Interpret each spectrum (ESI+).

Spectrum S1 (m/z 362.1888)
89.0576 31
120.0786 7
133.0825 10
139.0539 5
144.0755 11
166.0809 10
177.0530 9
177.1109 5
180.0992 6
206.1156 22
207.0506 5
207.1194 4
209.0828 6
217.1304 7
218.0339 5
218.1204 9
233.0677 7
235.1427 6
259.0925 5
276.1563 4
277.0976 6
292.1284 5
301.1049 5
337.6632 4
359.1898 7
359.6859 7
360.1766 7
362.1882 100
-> Fragments with one fitting formula: 144.0755 C5H10N3O2+. Formula candidates: C15H28N3O7+, score 0.08. RT 3.5 min.

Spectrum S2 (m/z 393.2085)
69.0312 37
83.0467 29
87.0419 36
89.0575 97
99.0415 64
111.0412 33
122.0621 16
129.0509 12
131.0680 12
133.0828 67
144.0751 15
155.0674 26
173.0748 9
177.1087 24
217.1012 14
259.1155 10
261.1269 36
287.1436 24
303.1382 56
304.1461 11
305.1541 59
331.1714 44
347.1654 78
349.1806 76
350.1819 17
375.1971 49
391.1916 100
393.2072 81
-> Ion formula probably C16H34NaO9+. RT 3.6 min.

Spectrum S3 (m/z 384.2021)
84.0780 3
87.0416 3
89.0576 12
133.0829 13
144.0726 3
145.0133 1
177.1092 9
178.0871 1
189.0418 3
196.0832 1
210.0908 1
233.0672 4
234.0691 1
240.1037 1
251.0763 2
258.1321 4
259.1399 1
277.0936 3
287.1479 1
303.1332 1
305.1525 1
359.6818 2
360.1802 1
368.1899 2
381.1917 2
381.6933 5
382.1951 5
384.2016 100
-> Ion formula probably C23H27N3NaO+. A better scan would help confirm this. RT 3.6 min.

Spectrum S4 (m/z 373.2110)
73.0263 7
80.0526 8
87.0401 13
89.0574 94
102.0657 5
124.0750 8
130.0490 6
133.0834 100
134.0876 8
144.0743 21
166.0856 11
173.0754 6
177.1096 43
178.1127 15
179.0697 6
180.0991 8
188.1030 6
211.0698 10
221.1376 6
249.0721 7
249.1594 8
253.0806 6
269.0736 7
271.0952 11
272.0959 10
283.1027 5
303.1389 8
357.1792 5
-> Likely magnesium adduct ion: MgC17H35NO4S+. RT 3.6 min.

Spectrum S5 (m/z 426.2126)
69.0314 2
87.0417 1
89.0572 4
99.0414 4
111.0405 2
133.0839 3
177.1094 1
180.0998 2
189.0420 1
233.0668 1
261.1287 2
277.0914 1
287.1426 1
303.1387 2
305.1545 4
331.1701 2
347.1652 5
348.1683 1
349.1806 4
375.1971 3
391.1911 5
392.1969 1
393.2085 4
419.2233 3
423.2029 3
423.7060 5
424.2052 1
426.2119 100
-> Ion formula probably C22H28N5O4+. A better scan would help confirm this. RT 3.6 min.
Fragment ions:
- m/z 277.0914 C12H13N4O4+ loss of C10H15N
- m/z 261.1287 C19H17O+ loss of C3H11N5O3
- m/z 233.0668 C10H9N4O3+ loss of C12H19NO

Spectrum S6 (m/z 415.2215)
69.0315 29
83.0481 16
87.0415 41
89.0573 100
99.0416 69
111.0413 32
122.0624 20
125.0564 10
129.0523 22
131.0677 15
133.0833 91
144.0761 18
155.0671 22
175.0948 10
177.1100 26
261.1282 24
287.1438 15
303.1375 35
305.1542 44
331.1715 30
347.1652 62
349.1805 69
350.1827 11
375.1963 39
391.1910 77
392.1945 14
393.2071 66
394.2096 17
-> Ion formula probably C23H31N2O5+. A better scan would help confirm this. Much of the strong signal is not assigned to this ion. RT 3.6 min.

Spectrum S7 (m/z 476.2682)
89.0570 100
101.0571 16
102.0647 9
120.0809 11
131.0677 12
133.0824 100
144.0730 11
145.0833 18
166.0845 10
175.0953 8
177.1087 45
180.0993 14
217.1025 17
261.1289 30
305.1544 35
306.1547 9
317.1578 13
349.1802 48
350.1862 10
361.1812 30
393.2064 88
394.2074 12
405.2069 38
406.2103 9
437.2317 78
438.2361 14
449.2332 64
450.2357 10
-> Ion formula probably C20H38N5O8+. This spectrum alone may not be enough to confirm it. RT 3.7 min.

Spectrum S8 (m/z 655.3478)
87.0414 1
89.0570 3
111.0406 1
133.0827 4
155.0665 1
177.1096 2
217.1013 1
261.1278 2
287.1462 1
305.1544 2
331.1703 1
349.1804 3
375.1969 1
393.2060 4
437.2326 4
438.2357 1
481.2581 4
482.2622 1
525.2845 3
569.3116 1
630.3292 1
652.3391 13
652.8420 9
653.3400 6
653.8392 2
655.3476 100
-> Ion formula probably C30H55O15+. A better scan would help confirm this. RT 3.8 min.

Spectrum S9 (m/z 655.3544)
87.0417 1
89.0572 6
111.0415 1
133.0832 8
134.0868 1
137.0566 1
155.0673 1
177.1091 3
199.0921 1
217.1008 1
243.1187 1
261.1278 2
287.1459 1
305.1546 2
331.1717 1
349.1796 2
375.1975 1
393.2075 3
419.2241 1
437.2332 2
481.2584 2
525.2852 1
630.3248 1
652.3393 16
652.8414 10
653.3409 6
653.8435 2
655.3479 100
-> Ion formula probably C30H55O15+. A better scan would help confirm this. RT 3.9 min.

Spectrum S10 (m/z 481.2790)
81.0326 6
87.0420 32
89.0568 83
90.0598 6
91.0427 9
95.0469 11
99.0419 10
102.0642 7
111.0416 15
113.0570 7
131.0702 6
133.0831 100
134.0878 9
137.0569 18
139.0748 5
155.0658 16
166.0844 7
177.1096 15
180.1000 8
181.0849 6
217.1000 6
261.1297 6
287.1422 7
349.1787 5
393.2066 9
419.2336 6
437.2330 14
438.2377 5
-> Ion formula probably C26H41O8+. A better scan would help confirm this. Much of the strong signal is not assigned to this ion. RT 4.0 min.

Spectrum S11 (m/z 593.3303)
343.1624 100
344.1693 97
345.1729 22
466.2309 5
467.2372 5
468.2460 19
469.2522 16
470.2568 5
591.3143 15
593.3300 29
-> Likely formula C33H44N4O6 ([M+H]+, ion C33H45N4O6+). Class: Tetrapyrroles and derivatives. RT 4.1 min.
Candidates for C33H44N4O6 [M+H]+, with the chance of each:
- 12% CCC1=C(C)C(=O)NC1CC1=NC(=Cc2[nH]c(CC3NC(=O)C(CC)C3C)c(C)c2CCC(=O)O)C(CCC(=O)O)=C1C (in silico)
- 4% CCC=C(C)C(Cc1[nH]c(C=C2N=C(CC3NC(=O)C(C)=C3CC)C(C)=C2CCC(=O)O)c(CCC(=O)O)c1C)NC=O
- 84% not listed
Fragment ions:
- m/z 593.3300 C33H45N4O6+ (precursor)
- m/z 468.2460 C26H34N3O5+ loss of C7H11NO
- m/z 466.2309 C26H32N3O5+ loss of C7H13NO

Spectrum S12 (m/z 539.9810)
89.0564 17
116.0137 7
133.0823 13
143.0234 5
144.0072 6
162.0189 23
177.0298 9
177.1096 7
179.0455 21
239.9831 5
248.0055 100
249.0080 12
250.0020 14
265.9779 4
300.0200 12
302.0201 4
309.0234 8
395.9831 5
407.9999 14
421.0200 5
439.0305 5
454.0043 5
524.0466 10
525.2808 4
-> Ion formula probably C18H16BrClN7O4S+. RT 4.2 min.
Fragment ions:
- m/z 407.9999 C16H15BrN3O3S+ loss of C2HClN4O

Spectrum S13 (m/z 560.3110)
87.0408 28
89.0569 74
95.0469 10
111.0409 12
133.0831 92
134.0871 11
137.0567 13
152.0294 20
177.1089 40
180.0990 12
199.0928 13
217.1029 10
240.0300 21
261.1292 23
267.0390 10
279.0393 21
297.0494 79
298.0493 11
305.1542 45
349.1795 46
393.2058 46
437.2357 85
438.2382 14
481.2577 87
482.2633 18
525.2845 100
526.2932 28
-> [M+Na]+ of C29H47NO8; a weak lead is Glu-CA, CC(CCC(=O)NC(CCC(=O)O)C(=O)O)C1CCC2C3C(O)CC4CC(O)CCC4(C)C3CC(O)C12C or something close to it. Another ion of the same compound would help confirm this. RT 4.2 min.
Fragment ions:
- m/z 217.1029 C8H18NaO5+
- m/z 199.0928 C8H16NaO4+
- m/z 180.0990 C8H15NNaO2+
- m/z 137.0567 C6H10NaO2+
- m/z 111.0409 C4H8NaO2+
- m/z 95.0469 C4H8NaO+

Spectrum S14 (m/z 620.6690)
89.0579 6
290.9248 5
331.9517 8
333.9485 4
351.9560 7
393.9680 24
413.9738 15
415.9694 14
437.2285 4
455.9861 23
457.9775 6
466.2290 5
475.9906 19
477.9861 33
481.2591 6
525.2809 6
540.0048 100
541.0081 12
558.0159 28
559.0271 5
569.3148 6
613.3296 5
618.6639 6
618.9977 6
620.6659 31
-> Reads as inorganic or metal-containing ion. A better scan would help confirm this. RT 4.2 min.

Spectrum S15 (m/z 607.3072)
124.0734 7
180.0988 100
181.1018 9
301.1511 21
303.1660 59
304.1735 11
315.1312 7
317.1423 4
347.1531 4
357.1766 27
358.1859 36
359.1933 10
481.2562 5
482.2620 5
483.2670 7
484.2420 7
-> Likely formula C33H42N4O7 ([M+H]+, ion C33H43N4O7+). Class: Tetrapyrroles and derivatives. A better scan would help confirm this. RT 4.4 min.
Fragment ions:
- m/z 484.2420 C26H34N3O6+ loss of C7H9NO
- m/z 483.2670 C31H35N2O3+ loss of C2H8N2O4
- m/z 482.2620 C27H36N3O5+ loss of C6H7NO2
- m/z 358.1859 C17H28NO7+
- m/z 357.1766 C15H25N4O6+
- m/z 347.1531 C13H23N4O7+
- m/z 303.1660 C12H23N4O5+
- m/z 301.1511 C12H21N4O5+

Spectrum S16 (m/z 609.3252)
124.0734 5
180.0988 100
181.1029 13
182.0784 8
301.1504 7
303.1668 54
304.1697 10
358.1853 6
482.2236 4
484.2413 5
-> Likely formula C33H44N4O7 ([M+H]+, ion C33H45N4O7+). Class: Tetrapyrroles and derivatives. RT 4.4 min.
Candidates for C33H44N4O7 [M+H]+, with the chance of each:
- 30% CCC1=C(C)C(Cc2[nH]c(Cc3[nH]c(CC4NC(=O)C(C)=C4CCO)c(C)c3CCC(=O)O)c(CCC(=O)O)c2C)NC1=O
- 4% CC=C1C(=O)NC(Cc2[nH]c(Cc3[nH]c(=CC4NC(=O)C(C)C4CC)c(=CO)c3CCC(=O)O)c(CCC(=O)O)c2C)C1C
- 4% CCC1C(=O)NC(Cc2[nH]c(Cc3[nH]c(C=C4NC(=O)C(C)C4CC)c(C)c3CCC(=O)O)c(CCC(=O)O)c2C)C1=CO
- 62% not listed
Fragment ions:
- m/z 484.2413 C26H34N3O6+ loss of C7H11NO
- m/z 358.1853 C17H28NO7+
- m/z 303.1668 C12H23N4O5+
- m/z 301.1504 C12H21N4O5+

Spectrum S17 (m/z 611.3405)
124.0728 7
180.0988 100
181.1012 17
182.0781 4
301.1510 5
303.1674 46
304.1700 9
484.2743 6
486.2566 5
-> Likely formula C33H46N4O7 ([M+H]+, ion C33H47N4O7+). Class: Tetrapyrroles and derivatives. RT 4.4 min.
Fragment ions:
- m/z 486.2566 C26H36N3O6+ loss of C7H11NO
- m/z 301.1510 C12H21N4O5+

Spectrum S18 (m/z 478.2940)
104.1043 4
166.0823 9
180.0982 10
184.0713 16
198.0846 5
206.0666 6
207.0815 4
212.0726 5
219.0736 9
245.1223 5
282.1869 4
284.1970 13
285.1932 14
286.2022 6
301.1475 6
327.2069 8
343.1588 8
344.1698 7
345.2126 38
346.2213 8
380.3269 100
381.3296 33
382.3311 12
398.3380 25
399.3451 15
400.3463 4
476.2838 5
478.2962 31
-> Ion formula probably C27H44NO4S+. A better scan would help confirm this. RT 4.4 min.

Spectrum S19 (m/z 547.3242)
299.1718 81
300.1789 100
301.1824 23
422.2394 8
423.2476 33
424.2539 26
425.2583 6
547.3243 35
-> Likely formula C32H42N4O4 ([M+H]+, ion C32H43N4O4+). RT 4.5 min.
Fragment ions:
- m/z 547.3243 C32H43N4O4+ (precursor)
- m/z 299.1718 C13H23N4O4+

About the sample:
Species: Homo sapiens
MS platform: maXis
Preparation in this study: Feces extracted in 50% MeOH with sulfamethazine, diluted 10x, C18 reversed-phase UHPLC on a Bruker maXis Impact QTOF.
Sample metadata: treatment: no buffer; material: feces; clinical group: HIV infection with opioid and methamphetamine addiction; extract: 50% methanol; method: C18 RP-UHPLC, Bruker maXis Impact
Data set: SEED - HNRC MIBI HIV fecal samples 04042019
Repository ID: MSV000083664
